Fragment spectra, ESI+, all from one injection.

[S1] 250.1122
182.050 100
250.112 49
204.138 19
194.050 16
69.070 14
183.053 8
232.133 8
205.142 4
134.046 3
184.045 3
[M+H]+ of C11H15N5S; best candidate, uncertain: N-(3-methylbut-2-enyl)-2-methylsulfanyl-7H-purin-6-amine, CSc1nc(NCC=C(C)C)c2[nH]cnc2n1. Estimated probability 0.69. tR 221 s.
Possible structures for C11H15N5S [M+H]+ (probability): N-(3-methylbut-2-enyl)-2-methylsulfanyl-7H-purin-6-amine, CSc1nc(NCC=C(C)C)c2[nH]cnc2n1 (0.69); something else (0.31)
Peaks: m/z 250.112 precursor; m/z 204.138 C11H16N4+•; m/z 194.050 C7H8N5S+ (loss of C4H8); m/z 182.050 C6H8N5S+ (loss of C5H8); m/z 69.070 C5H9+ (loss of C6H7N5S)

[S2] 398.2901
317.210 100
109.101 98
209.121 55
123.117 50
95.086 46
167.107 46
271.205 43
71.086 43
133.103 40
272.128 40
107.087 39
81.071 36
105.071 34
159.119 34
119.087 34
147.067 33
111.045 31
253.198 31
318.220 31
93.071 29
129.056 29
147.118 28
Best ion formula, uncertain: C22H40NO5+. Estimated probability 0.78. tR 221 s.
Peaks: m/z 318.220 C20H30O3+•; m/z 317.210 C20H29O3+ (loss of C2H11NO2); m/z 271.205 C19H27O+ (loss of C3H13NO4); m/z 209.121 C15H15N+•; m/z 167.107 C10H15O2+; m/z 123.117 C9H15+; m/z 111.045 C6H7O2+; m/z 109.101 C8H13+; m/z 107.087 C8H11+; m/z 95.086 C7H11+; m/z 93.071 C7H9+; m/z 81.071 C6H9+; m/z 71.086 C5H11+

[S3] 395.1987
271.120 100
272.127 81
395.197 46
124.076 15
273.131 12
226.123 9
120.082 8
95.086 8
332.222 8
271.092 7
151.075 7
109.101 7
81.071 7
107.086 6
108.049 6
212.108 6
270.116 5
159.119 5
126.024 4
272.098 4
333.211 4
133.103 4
Best ion formula, uncertain: C23H27N2O4+. Estimated probability 0.81. tR 225 s.
Peaks: m/z 395.197 precursor; m/z 272.127 C16H18NO3+ (loss of C7H9NO); m/z 271.120 C16H17NO3+•; m/z 226.123 C15H16NO+ (loss of C8H11NO3); m/z 212.108 C14H14NO+ (loss of C9H13NO3); m/z 151.075 C9H11O2+; m/z 124.076 C7H10NO+; m/z 109.101 C8H13+; m/z 107.086 C8H11+; m/z 95.086 C7H11+; m/z 81.071 C6H9+

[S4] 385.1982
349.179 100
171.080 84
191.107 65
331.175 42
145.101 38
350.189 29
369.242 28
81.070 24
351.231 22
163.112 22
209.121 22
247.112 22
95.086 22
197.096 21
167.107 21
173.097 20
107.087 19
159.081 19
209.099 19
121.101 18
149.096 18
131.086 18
Best ion formula, uncertain: C23H29O5+. Estimated probability 0.90. tR 223 s.
Peaks: m/z 350.189 C23H26O3+•; m/z 349.179 C23H25O3+ (loss of 2 H2O); m/z 197.096 C14H13O+ (loss of C9H16O4); m/z 191.107 C12H15O2+ (loss of C11H14O3); m/z 173.097 C12H13O+; m/z 171.080 C12H11O+; m/z 167.107 C10H15O2+; m/z 163.112 C11H15O+; m/z 159.081 C11H11O+; m/z 149.096 C10H13O+; m/z 145.101 C11H13+; m/z 131.086 C10H11+; m/z 121.101 C9H13+; m/z 95.086 C7H11+; m/z 81.070 C6H9+

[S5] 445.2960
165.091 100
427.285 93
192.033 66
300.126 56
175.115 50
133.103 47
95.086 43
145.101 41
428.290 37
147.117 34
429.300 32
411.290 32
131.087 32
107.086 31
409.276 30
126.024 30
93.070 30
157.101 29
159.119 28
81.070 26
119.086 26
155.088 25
Ion formula C27H41O5+; adduct and structure open. tR 220 s.

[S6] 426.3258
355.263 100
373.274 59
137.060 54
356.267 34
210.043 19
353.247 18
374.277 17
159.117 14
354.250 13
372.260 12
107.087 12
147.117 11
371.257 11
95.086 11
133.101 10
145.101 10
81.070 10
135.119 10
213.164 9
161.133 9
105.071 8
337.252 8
By mass alone: 161.133 C12H17+, 159.117 C12H15+, 147.117 C11H15+, 145.101 C11H13+, 133.101 C10H13+, 107.087 C8H11+, 105.071 C8H9+, 95.086 C7H11+, 81.070 C6H9+. tR 227 s.

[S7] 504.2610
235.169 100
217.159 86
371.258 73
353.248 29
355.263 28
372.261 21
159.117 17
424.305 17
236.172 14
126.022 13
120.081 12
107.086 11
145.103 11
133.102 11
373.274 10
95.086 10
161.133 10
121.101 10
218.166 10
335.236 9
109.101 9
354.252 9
Best ion formula, uncertain: C24H42NO8S+. Estimated probability 0.74. tR 226 s.
Possible structures for C24H38O8S [M+NH4]+ (probability): CC(CCC(=O)O)C1CCC2C3C(OS(=O)(=O)O)CC4CC(=O)CCC4(C)C3CC(O)C12C (0.19); something else (0.81)
Peaks: m/z 424.305 C24H42NO5+ (loss of SO3); m/z 235.169 C15H23O2+; m/z 217.159 C15H21O+; m/z 161.133 C12H17+; m/z 159.117 C12H15+; m/z 133.102 C10H13+; m/z 121.101 C9H13+; m/z 109.101 C8H13+; m/z 107.086 C8H11+; m/z 95.086 C7H11+

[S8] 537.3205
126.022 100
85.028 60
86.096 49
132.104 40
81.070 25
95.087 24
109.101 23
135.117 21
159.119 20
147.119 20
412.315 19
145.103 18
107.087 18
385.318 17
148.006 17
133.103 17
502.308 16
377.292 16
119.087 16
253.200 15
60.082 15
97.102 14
Likely formula C25H48N2O8S ([M+H]+, ion C25H49N2O8S+). This scan alone may not settle the call. Estimated probability 0.85. tR 230 s.
Possible structures for C25H48N2O8S [M+H]+ (probability): C[N+](C)(C)CC(CC(=O)[O-])OC(=O)CCCCCCCCCCCCCCC(=O)NCCS(=O)(=O)O (in silico) (0.17); something else (0.83)
Peaks: m/z 502.308 C25H46N2O6S+•; m/z 377.292 C20H41O6+ (loss of C5H8N2O2S); m/z 253.200 C16H29S+; m/z 148.006 C4H6NO3S+; m/z 135.117 C10H15+; m/z 126.022 C2H8NO3S+; m/z 109.101 C8H13+; m/z 97.102 C7H13+; m/z 95.087 C7H11+; m/z 86.096 C5H12N+; m/z 85.028 C4H5O2+; m/z 81.070 C6H9+; m/z 60.082 C3H10N+

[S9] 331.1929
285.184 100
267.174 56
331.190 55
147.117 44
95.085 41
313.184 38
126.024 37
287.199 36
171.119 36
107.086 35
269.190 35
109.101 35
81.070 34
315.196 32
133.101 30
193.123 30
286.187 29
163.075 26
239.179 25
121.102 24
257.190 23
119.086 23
Best ion formula, uncertain: C20H27O4+. This scan alone may not settle the call. Estimated probability 0.76. tR 225 s.
Peaks: m/z 331.190 precursor; m/z 287.199 C19H27O2+ (loss of CO2); m/z 285.184 C19H25O2+ (loss of CH2O2); m/z 269.190 C19H25O+ (loss of CH2O3); m/z 267.174 C19H23O+ (loss of CH2O2 + H2O); m/z 257.190 C18H25O+ (loss of C2H2O3); m/z 239.179 C18H23+ (loss of C2H4O4); m/z 193.123 C12H17O2+ (loss of C8H10O2); m/z 163.075 C10H11O2+ (loss of C10H16O2); m/z 147.117 C11H15+ (loss of C9H12O4); m/z 133.101 C10H13+ (loss of C10H14O4); m/z 121.102 C9H13+; m/z 119.086 C9H11+; m/z 109.101 C8H13+; m/z 107.086 C8H11+; m/z 95.085 C7H11+; m/z 81.070 C6H9+

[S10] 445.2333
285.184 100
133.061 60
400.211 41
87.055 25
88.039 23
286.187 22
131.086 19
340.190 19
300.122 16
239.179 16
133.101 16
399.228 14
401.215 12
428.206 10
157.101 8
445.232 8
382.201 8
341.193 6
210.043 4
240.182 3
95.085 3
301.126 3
Likely formula C24H32N2O6 ([M+H]+, ion C24H33N2O6+). Estimated probability 0.76. tR 228 s.
Peaks: m/z 445.232 precursor; m/z 428.206 C24H30NO6+ (loss of NH3); m/z 400.211 C23H30NO5+ (loss of CH3NO); m/z 399.228 C23H31N2O4+ (loss of CH2O2); m/z 382.201 C23H28NO4+ (loss of CH5NO2); m/z 340.190 C21H26NO3+ (loss of C3H7NO3); m/z 300.122 C17H18NO4+ (loss of C7H15NO2); m/z 285.184 C19H25O2+ (loss of C5H8N2O4); m/z 239.179 C18H23+; m/z 157.101 C12H13+; m/z 133.101 C10H13+; m/z 133.061 C4H9N2O3+; m/z 131.086 C10H11+; m/z 88.039 C3H6NO2+; m/z 87.055 C3H7N2O+

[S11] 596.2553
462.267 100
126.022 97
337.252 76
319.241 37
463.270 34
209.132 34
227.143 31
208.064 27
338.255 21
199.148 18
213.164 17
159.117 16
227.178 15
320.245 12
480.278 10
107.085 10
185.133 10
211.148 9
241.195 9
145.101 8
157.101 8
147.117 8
[M+H]+ of C26H45NO10S2; a weak lead is 3-Sulfocholyltaurine, CC(CCC(=O)NCCS(=O)(=O)O)C1CCC2C3C(O)CC4CC(OS(=O)(=O)O)CCC4(C)C3CC(O)C12C or something close to it. Estimated probability 0.52. tR 221 s.
Possible structures for C26H45NO10S2 [M+H]+ (probability): 3-Sulfocholyltaurine, CC(CCC(=O)NCCS(=O)(=O)O)C1CCC2C3C(O)CC4CC(OS(=O)(=O)O)CCC4(C)C3CC(O)C12C (0.40); CC(CCC(=O)NCCS(=O)(=O)O)C1CCC2C3C(OS(=O)(=O)O)CC4CC(O)CCC4(C)C3CC(O)C12C (0.13); CC(CCC(=O)NCCS(=O)(=O)O)C1CCC2C3C(OS(=O)(=O)O)C(O)C4CC(O)CCC4(C)C3CCC12C (0.06); something else (0.41)
Peaks: m/z 480.278 C22H42NO10+ (loss of C4H4S2); m/z 462.267 C22H40NO9+ (loss of C4H6OS2); m/z 337.252 C24H33O+; m/z 319.241 C24H31+; m/z 241.195 C18H25+; m/z 227.178 C17H23+; m/z 227.143 C16H19O+; m/z 213.164 C16H21+; m/z 211.148 C16H19+; m/z 209.132 C16H17+; m/z 208.064 C7H14NO4S+; m/z 199.148 C15H19+; m/z 185.133 C14H17+; m/z 159.117 C12H15+; m/z 157.101 C12H13+; m/z 147.117 C11H15+; m/z 145.101 C11H13+; m/z 126.022 C2H8NO3S+; m/z 107.085 C8H11+

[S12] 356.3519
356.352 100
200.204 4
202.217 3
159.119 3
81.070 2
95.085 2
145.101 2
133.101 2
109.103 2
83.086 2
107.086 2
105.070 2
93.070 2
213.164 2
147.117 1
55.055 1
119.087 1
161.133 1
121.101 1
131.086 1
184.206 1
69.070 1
Best ion formula, uncertain: C22H46NO2+. This scan alone may not settle the call. Estimated probability 0.68. tR 224 s.
Peaks: m/z 356.352 precursor; m/z 202.217 C12H28NO+ (loss of C10H18O); m/z 184.206 C12H26N+ (loss of C10H20O2); m/z 161.133 C12H17+ (loss of C10H29NO2); m/z 147.117 C11H15+; m/z 133.101 C10H13+; m/z 121.101 C9H13+; m/z 107.086 C8H11+; m/z 105.070 C8H9+; m/z 95.085 C7H11+; m/z 93.070 C7H9+; m/z 83.086 C6H11+; m/z 81.070 C6H9+; m/z 69.070 C5H9+; m/z 55.055 C4H7+

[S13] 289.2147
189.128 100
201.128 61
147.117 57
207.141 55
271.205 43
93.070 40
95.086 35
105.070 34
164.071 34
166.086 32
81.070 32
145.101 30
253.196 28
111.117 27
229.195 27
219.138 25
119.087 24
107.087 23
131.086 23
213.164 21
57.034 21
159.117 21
Ion formula C19H29O2+; adduct and structure open. This scan alone may not settle the call. Estimated probability 0.92. tR 227 s.
Peaks: m/z 271.205 C19H27O+ (loss of H2O); m/z 253.196 C19H25+ (loss of 2 H2O); m/z 229.195 C17H25+ (loss of C2H4O2); m/z 219.138 C14H19O2+ (loss of C5H10); m/z 213.164 C16H21+ (loss of C3H8O2); m/z 201.128 C14H17O+ (loss of C5H12O); m/z 189.128 C13H17O+ (loss of C6H12O); m/z 159.117 C12H15+ (loss of C7H14O2); m/z 147.117 C11H15+ (loss of C8H14O2); m/z 145.101 C11H13+ (loss of C8H16O2); m/z 131.086 C10H11+ (loss of C9H18O2); m/z 111.117 C8H15+ (loss of C11H14O2); m/z 105.070 C8H9+ (loss of C11H20O2); m/z 95.086 C7H11+ (loss of C12H18O2); m/z 93.070 C7H9+ (loss of C12H20O2); m/z 81.070 C6H9+; m/z 57.034 C3H5O+

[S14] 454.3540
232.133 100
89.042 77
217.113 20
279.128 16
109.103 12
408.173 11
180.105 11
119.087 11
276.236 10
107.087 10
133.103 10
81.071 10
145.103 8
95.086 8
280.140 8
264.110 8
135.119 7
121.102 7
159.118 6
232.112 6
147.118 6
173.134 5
Best ion formula, uncertain: C26H48NO5+. This scan alone may not settle the call. Much of the strong signal is not assigned to this ion. tR 226 s.

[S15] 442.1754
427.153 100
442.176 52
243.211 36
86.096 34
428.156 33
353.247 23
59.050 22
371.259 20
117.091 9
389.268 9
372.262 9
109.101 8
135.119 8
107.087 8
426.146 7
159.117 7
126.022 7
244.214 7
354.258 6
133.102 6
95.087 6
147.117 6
By mass alone: 159.117 C12H15+, 147.117 C11H15+, 133.102 C10H13+, 109.101 C8H13+, 95.087 C7H11+, 86.096 C5H12N+, 59.050 C3H7O+. tR 222 s.

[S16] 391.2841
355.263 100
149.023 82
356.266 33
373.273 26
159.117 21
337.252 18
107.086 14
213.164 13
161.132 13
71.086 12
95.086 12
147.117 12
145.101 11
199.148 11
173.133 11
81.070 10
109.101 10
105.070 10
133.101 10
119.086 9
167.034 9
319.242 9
[M+H-H2O]+ of C24H40O5; a weak lead is cholic acid, CC(CCC(=O)O)C1CCC2C3C(O)CC4CC(O)CCC4(C)C3CC(O)C12C or something close to it. Estimated probability 0.61. tR 226 s.
Possible structures (probability): 3alpha,12beta-Dihydroxy-5beta-chol-9(11)-en-24-oic Acid, CC(CCC(=O)O)C1CCC2C3CCC4CC(O)CCC4(C)C3=CC(O)C12C as [M+H]+ (0.14); 3beta-Hydroxy-11-oxo-5beta-cholan-24-oic Acid, CC(CCC(=O)O)C1CCC2C3CCC4CC(O)CCC4(C)C3C(=O)CC12C as [M+H]+ (0.04); CC(CCC(=O)O)C1CCC2C3C(O)CC4CC(O)CCC4(C)C3C(O)CC12C as [M+H-H2O]+ (0.04); cholic acid, CC(CCC(=O)O)C1CCC2C3C(O)CC4CC(O)CCC4(C)C3CC(O)C12C as [M+H-H2O]+ (0.03); something else (0.75)
Peaks: m/z 373.273 C24H37O3+ (loss of H2O); m/z 355.263 C24H35O2+ (loss of 2 H2O); m/z 337.252 C24H33O+ (loss of 3 H2O); m/z 319.242 C24H31+ (loss of H8O4); m/z 213.164 C16H21+ (loss of C8H18O4); m/z 199.148 C15H19+ (loss of C9H20O4); m/z 173.133 C13H17+; m/z 167.034 C8H7O4+; m/z 161.132 C12H17+; m/z 159.117 C12H15+; m/z 149.023 C8H5O3+; m/z 147.117 C11H15+; m/z 145.101 C11H13+; m/z 133.101 C10H13+; m/z 119.086 C9H11+; m/z 109.101 C8H13+; m/z 107.086 C8H11+; m/z 105.070 C8H9+; m/z 95.086 C7H11+; m/z 81.070 C6H9+; m/z 71.086 C5H11+

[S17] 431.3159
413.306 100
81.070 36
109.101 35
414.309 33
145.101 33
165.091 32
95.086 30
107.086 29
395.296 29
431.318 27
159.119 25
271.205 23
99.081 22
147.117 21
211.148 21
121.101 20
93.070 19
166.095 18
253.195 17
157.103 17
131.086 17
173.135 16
Ion formula C27H43O4+; adduct and structure open. This scan alone may not settle the call. Estimated probability 0.98. tR 220 s.
Peaks: m/z 431.318 precursor; m/z 413.306 C27H41O3+ (loss of H2O); m/z 395.296 C27H39O2+ (loss of 2 H2O); m/z 271.205 C19H27O+ (loss of C8H16O3); m/z 253.195 C19H25+ (loss of C8H18O4); m/z 211.148 C16H19+; m/z 165.091 C10H13O2+; m/z 147.117 C11H15+; m/z 145.101 C11H13+; m/z 131.086 C10H11+; m/z 121.101 C9H13+; m/z 109.101 C8H13+; m/z 107.086 C8H11+; m/z 99.081 C6H11O+; m/z 95.086 C7H11+; m/z 93.070 C7H9+; m/z 81.070 C6H9+

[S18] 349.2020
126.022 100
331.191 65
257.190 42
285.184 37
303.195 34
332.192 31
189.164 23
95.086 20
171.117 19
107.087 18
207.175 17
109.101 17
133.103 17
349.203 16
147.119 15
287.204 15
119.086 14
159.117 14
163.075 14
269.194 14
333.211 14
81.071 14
Likely formula C20H28O5 ([M+H]+, ion C20H29O5+). Estimated probability 0.88. tR 222 s.
Peaks: m/z 349.203 precursor; m/z 331.191 C20H27O4+ (loss of H2O); m/z 303.195 C19H27O3+ (loss of CH2O2); m/z 285.184 C19H25O2+ (loss of CH2O2 + H2O); m/z 257.190 C18H25O+ (loss of C2H4O4); m/z 207.175 C14H23O+ (loss of C6H6O4); m/z 189.164 C14H21+ (loss of C6H8O5); m/z 171.117 C13H15+ (loss of C7H14O5); m/z 163.075 C10H11O2+ (loss of C10H18O3); m/z 159.117 C12H15+ (loss of C8H14O5); m/z 119.086 C9H11+; m/z 109.101 C8H13+; m/z 95.086 C7H11+; m/z 81.071 C6H9+

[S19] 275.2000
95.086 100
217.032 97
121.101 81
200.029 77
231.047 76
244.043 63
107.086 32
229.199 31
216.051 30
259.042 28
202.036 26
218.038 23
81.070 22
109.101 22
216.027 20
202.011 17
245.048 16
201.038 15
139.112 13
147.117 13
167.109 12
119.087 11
Best ion formula, uncertain: C18H27O2+. Much of the strong signal is not assigned to this ion. tR 222 s.

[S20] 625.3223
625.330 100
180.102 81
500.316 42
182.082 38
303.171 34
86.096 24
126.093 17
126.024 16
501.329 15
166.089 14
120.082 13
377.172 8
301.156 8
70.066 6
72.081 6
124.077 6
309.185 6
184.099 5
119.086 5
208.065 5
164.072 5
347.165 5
By mass alone: 124.077 C7H10NO+, 119.086 C9H11+, 86.096 C5H12N+, 72.081 C4H10N+, 70.066 C4H8N+. tR 226 s.

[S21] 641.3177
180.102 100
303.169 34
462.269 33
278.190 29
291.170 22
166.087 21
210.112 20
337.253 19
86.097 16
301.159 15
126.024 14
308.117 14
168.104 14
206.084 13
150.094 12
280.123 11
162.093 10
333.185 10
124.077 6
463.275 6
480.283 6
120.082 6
By mass alone: 86.097 C5H12N+. tR 228 s.

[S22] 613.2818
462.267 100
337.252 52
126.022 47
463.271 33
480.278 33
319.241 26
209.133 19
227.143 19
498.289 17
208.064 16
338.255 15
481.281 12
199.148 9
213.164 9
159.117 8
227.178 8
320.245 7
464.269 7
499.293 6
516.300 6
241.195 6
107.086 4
[M+NH4]+ of C26H45NO10S2; a weak lead is 3-Sulfocholyltaurine, CC(CCC(=O)NCCS(=O)(=O)O)C1CCC2C3C(O)CC4CC(OS(=O)(=O)O)CCC4(C)C3CC(O)C12C or something close to it. Estimated probability 0.52. tR 228 s.
Possible structures for C26H45NO10S2 [M+NH4]+ (probability): 3-Sulfocholyltaurine, CC(CCC(=O)NCCS(=O)(=O)O)C1CCC2C3C(O)CC4CC(OS(=O)(=O)O)CCC4(C)C3CC(O)C12C (0.28); CC(CCC(=O)NCCS(=O)(=O)O)C1CCC2C3C(OS(=O)(=O)O)CC4CC(O)CCC4(C)C3CC(O)C12C (0.14); CC(CCC(=O)NCCS(=O)(=O)O)C1CCC2C3C(O)CC4CC(O)CCC4(C)C3CC(OS(=O)(=O)O)C12C (in silico) (0.03); something else (0.55)
Peaks: m/z 516.300 C26H46NO7S+ (loss of H3NO3S); m/z 498.289 C23H48NO6S2+ (loss of C3HNO4); m/z 464.269 C22H42NO7S+ (loss of C4H7NO3S); m/z 462.267 C22H40NO9+ (loss of C4H9NOS2); m/z 241.195 C18H25+; m/z 227.178 C17H23+; m/z 227.143 C16H19O+; m/z 213.164 C16H21+; m/z 208.064 C7H14NO4S+; m/z 199.148 C15H19+; m/z 159.117 C12H15+; m/z 126.022 C2H8NO3S+; m/z 107.086 C8H11+

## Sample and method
Source: Mus musculus
Instrument: Q-Exactive
Preparation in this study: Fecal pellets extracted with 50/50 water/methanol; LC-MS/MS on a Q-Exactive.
Genotype: LDLR knockout
Time: collection 2
Dose: 6 weeks
Latitude and longitude as deposited: 32.84 N, 117.26 W
Material: feces
Treatment: intermittent hypoxia (IHH)
Cage: 6
Extract: 50/50 water/methanol
Setting: In chamber
Medium: high-fat diet
Project: Mouse Fecal Metabolites
Accession: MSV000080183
